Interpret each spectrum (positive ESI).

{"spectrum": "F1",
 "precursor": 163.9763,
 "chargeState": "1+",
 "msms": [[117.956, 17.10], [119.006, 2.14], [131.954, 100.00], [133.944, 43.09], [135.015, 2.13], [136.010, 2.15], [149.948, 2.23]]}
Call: Likely inorganic or metal-containing ion. A better scan would help confirm this. Confidence 0.69. Retention 16.6 min.

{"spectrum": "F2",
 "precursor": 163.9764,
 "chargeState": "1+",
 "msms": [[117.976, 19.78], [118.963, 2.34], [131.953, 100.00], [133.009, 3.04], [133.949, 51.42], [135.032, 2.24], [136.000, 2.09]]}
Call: Likely inorganic or metal-containing ion. A better scan would help confirm this. Confidence 0.71. Retention 16.6 min.

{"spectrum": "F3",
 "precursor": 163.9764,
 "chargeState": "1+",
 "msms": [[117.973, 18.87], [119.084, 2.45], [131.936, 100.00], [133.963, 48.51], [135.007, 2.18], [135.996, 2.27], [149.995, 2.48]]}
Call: Likely inorganic or metal-containing ion. A better scan would help confirm this. Confidence 0.74. Retention 16.6 min.

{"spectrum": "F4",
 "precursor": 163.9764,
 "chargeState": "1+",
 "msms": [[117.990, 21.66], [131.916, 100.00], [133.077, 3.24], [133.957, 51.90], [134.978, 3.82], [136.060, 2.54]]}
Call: Likely inorganic or metal-containing ion. A better scan would help confirm this. Confidence 0.68. Retention 16.6 min.

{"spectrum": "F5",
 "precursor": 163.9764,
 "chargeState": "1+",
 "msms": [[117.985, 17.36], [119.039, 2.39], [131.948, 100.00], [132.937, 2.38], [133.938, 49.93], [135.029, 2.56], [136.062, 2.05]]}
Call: Likely inorganic or metal-containing ion. A better scan would help confirm this. Confidence 0.71. Retention 16.6 min.

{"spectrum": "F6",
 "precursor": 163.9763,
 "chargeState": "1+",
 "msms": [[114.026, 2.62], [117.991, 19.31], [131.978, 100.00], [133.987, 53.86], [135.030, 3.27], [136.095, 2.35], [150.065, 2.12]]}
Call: Likely inorganic or metal-containing ion. A better scan would help confirm this. Confidence 0.68. Retention 16.7 min.

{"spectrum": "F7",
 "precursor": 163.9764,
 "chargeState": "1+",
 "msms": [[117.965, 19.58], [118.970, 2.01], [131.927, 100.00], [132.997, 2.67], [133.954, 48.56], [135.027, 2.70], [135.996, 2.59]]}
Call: Likely inorganic or metal-containing ion. A better scan would help confirm this. Confidence 0.68. Retention 16.7 min.

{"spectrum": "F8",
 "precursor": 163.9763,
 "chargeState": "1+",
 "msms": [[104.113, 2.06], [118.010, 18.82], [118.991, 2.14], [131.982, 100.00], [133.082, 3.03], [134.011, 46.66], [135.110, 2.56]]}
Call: Likely inorganic or metal-containing ion. A better scan would help confirm this. Confidence 0.75. Retention 16.7 min.

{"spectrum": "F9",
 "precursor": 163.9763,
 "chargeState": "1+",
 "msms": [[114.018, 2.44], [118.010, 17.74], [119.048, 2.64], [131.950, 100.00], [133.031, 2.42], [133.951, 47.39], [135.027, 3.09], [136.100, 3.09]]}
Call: Likely inorganic or metal-containing ion. A better scan would help confirm this. Confidence 0.70. Retention 16.7 min.

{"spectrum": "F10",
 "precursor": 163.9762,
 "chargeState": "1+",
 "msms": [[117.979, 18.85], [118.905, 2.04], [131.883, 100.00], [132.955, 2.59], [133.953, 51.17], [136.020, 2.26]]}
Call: Likely inorganic or metal-containing ion. Confidence 0.80. Retention 16.7 min.

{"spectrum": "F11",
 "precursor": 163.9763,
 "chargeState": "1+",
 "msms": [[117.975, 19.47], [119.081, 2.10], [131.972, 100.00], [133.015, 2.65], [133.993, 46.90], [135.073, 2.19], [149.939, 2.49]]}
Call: Likely inorganic or metal-containing ion. A better scan would help confirm this. Confidence 0.75. Retention 16.7 min.

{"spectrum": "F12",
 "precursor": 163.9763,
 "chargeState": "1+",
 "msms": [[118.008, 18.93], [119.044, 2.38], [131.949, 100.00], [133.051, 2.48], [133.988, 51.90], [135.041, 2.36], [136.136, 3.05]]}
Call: Likely inorganic or metal-containing ion. A better scan would help confirm this. Confidence 0.69. Retention 16.8 min.

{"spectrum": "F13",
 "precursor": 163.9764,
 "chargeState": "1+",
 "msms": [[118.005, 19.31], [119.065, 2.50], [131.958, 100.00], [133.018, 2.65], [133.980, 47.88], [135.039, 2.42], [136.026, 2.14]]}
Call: Likely inorganic or metal-containing ion. A better scan would help confirm this. Confidence 0.53. Retention 16.8 min.

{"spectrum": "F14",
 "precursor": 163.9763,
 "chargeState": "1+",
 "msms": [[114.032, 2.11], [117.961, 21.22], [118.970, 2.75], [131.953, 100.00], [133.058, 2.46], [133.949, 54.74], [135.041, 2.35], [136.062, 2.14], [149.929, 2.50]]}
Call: Likely inorganic or metal-containing ion. A better scan would help confirm this. Confidence 0.71. Retention 16.8 min.

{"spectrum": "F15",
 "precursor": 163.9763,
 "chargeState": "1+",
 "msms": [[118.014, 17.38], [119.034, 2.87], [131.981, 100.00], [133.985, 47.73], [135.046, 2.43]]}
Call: Likely inorganic or metal-containing ion. A better scan would help confirm this. Confidence 0.75. Retention 16.8 min.

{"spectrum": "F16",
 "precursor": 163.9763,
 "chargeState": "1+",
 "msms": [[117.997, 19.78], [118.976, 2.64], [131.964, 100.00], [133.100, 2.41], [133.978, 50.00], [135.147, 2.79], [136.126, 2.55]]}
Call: Likely inorganic or metal-containing ion. A better scan would help confirm this. Confidence 0.74. Retention 16.8 min.

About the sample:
Mass spectrometer: LTQ Orbitrap Velos (Thermo Scientific)
Study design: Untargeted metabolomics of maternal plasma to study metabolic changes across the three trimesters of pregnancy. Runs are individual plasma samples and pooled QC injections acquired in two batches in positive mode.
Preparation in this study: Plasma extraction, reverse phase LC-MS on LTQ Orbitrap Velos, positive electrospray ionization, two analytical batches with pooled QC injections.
Run details: run type: pooled QC
Project: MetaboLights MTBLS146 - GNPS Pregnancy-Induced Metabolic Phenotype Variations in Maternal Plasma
Keywords: Homo sapiens
